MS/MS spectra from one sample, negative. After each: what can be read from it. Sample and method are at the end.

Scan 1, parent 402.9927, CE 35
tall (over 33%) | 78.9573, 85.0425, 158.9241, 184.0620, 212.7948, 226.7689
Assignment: Ion formula probably C9H13N2O12P2-. Some main peaks are unassigned, so the spectrum may be mixed. Eluted at 700 s.

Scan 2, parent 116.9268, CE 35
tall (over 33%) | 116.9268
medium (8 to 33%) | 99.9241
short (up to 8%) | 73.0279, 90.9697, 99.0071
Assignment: Likely inorganic or metal-containing ion. Eluted at 734 s.

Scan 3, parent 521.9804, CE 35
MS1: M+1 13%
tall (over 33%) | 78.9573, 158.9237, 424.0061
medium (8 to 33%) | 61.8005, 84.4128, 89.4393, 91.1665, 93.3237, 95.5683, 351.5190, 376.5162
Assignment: Composition C10H15N5O14P3-; not identified further. Some main peaks are unassigned, so the spectrum may be mixed. Eluted at 750 s.

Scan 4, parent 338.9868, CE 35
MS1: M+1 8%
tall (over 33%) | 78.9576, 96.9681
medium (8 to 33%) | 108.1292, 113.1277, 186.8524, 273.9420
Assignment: C6H13O12P2-; most likely C6H14O12P2 as [M-H]-. No structure assigned. Some main peaks are unassigned, so the spectrum may be mixed. Eluted at 757 s.

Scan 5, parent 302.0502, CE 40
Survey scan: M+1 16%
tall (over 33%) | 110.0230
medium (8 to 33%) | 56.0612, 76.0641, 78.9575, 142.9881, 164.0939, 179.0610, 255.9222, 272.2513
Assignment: Composition C11H12NO9-; not identified further. A better scan would help confirm this. Some main peaks are unassigned, so the spectrum may be mixed. Eluted at 761 s.

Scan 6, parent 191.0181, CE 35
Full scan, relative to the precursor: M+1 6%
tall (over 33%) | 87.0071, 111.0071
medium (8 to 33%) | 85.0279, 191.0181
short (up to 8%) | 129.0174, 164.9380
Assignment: Ion formula probably C6H7O7-. This spectrum alone may not be enough to confirm it. Some main peaks are unassigned, so the spectrum may be mixed. Eluted at 816 s.

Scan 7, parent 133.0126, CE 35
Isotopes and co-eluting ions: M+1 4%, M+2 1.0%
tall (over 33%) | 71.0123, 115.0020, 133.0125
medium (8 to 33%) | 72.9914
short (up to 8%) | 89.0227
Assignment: Losses from the precursor: H2O to 115.0020, C2H4O2 to 72.9914. Eluted at 840 s.

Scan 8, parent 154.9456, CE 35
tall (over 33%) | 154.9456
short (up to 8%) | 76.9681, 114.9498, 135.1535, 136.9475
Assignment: Likely inorganic or metal-containing ion. Eluted at 874 s.

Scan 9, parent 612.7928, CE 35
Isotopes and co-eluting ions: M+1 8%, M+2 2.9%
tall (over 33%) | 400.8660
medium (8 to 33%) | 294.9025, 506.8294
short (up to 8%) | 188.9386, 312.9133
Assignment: Likely inorganic or metal-containing ion. Eluted at 894 s.

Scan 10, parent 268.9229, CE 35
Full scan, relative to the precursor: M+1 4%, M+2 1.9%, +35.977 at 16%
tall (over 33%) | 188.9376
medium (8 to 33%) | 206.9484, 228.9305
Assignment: Likely inorganic or metal-containing ion. Eluted at 897 s.

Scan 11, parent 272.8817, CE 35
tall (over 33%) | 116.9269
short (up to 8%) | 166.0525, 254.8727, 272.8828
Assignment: Likely inorganic or metal-containing ion. Eluted at 901 s.

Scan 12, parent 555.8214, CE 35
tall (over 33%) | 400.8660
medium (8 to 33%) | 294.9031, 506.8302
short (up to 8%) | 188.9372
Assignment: Likely inorganic or metal-containing ion. Eluted at 938 s.

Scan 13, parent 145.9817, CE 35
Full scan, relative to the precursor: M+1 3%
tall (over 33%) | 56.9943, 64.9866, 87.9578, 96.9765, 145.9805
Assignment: Likely inorganic or metal-containing ion. Eluted at 941 s.

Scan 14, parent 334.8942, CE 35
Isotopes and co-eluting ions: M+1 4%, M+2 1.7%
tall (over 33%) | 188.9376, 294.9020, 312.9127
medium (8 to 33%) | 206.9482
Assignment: Likely inorganic or metal-containing ion. Eluted at 948 s.

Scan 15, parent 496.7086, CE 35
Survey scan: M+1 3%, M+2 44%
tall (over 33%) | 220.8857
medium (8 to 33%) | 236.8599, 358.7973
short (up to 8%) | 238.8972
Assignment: Likely inorganic or metal-containing ion. Eluted at 969 s.

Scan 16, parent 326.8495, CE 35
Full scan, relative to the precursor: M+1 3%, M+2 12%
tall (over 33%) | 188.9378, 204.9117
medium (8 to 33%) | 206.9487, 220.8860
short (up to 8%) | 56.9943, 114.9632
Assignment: Likely inorganic or metal-containing ion. Eluted at 975 s.

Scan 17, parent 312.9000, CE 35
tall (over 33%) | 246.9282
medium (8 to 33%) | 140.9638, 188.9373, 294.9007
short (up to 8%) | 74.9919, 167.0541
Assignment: Likely inorganic or metal-containing ion. Eluted at 1107 s.

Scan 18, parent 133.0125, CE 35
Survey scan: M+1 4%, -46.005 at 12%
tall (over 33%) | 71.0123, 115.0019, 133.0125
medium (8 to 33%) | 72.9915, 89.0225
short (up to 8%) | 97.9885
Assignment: Losses from the precursor: H2O to 115.0019, C2H4O2 to 72.9915. Eluted at 1115 s.

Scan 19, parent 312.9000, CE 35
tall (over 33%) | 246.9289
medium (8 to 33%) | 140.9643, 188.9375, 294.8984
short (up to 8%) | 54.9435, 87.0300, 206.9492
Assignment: Likely inorganic or metal-containing ion. Eluted at 1135 s.

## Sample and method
Organism or sample type: Homo sapiens
Instrument: Thermo Q Exactive Orbitrap
Time: day 3
Material: primary NK cells from blood
Treatment: IL-2 and IL-15 stimulation
Project: Primary human and mouse NK cell metabolomics
Repository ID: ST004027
